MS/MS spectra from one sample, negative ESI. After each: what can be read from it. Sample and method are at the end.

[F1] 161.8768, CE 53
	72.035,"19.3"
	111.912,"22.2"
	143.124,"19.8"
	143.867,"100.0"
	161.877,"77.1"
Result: Reads as inorganic or metal-containing ion. Estimated probability 0.65. Retention time: 23.0 min.

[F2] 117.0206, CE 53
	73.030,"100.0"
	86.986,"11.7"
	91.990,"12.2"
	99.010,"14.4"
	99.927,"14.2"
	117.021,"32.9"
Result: Precursor loses H2O to 99.010. Low-mass fragments fit 73.030 C3H5O2-. No confident formula. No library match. Retention time: 18.3 min.

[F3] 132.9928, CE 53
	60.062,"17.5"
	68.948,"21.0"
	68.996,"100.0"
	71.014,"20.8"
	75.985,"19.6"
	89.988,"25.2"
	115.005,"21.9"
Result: Low-mass fragments fit 71.014 C3H3O2-. No confident formula. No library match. The spectrum may be mixed. Retention time: 22.4 min.

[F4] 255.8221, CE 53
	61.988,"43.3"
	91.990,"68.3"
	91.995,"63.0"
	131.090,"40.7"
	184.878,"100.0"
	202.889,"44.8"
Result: Reads as inorganic or metal-containing ion. Estimated probability 0.80. Retention time: 20.3 min.

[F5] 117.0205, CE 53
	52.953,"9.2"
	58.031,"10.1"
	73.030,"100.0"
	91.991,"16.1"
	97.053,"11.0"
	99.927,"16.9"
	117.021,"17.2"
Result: Precursor loses CO2 to 73.030. Low-mass fragments fit 73.030 C3H5O2-. No confident formula. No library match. Retention time: 21.3 min.

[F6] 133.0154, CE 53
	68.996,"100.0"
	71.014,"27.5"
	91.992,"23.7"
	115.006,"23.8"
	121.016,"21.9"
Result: Low-mass fragments fit 71.014 C3H3O2-. No confident formula. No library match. The spectrum may be mixed. Retention time: 22.9 min.

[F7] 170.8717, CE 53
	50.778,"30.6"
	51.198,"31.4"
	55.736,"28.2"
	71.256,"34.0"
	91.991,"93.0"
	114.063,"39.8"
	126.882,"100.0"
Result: Reads as inorganic or metal-containing ion. This scan alone may not settle the call. Estimated probability 0.78. Retention time: 20.3 min.

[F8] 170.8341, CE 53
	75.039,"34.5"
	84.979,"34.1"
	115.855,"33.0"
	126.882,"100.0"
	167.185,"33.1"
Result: Reads as inorganic or metal-containing ion. Estimated probability 0.65. Retention time: 20.6 min.

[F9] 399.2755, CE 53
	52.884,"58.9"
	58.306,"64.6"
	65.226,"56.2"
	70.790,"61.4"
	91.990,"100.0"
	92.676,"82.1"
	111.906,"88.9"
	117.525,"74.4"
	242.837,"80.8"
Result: Best ion formula, uncertain: C22H39O6-. Much of the strong signal is not assigned to this ion. Retention time: 20.5 min.

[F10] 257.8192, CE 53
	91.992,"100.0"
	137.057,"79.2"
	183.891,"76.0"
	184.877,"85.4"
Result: Reads as inorganic or metal-containing ion. This scan alone may not settle the call. Estimated probability 0.78. Retention time: 20.3 min.

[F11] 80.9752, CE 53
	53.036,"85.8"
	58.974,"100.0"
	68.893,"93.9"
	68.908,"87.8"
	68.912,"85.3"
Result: Reads as inorganic or metal-containing ion. Estimated probability 0.65. Retention time: 21.9 min.

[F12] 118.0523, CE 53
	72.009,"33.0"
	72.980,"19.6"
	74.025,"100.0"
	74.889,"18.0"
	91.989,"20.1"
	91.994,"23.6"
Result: Low-mass fragments fit 74.025 C2H4NO2-, 72.009 C2H2NO2-. Often a marker: 74.025 (glycinate); isomers are possible. No confident formula. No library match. Retention time: 18.3 min.

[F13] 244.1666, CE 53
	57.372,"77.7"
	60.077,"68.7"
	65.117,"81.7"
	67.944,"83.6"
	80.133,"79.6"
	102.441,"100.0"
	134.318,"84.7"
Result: Best ion formula, uncertain: C11H22N3O3-. This scan alone may not settle the call. Much of the strong signal is not assigned to this ion. Retention time: 17.0 min.

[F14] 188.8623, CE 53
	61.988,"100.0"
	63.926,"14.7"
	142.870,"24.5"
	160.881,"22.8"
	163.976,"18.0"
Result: Reads as inorganic or metal-containing ion. Estimated probability 0.65. Retention time: 19.9 min.

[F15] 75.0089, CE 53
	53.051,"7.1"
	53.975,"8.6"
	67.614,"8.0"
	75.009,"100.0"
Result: Ion formula C2H3O3-; adduct and structure open. May be an in-source fragment. Retention time: 20.0 min.

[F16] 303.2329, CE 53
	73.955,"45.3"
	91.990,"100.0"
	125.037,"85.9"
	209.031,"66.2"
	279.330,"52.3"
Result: Best ion formula, uncertain: C20H31O2-. Much of the strong signal is not assigned to this ion. The spectrum may be mixed. Retention time: 18.6 min.

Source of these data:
Acquired on: Thermo Q Exactive Orbitrap
Run details: run type: pooled QC; chromatography: HILIC; Merck SeQuant ZIC-HILIC (150 x 2.1 mm, 5 µm); treatment group: Quality Control; material: Duodenum; sample source: Quality Control
Title: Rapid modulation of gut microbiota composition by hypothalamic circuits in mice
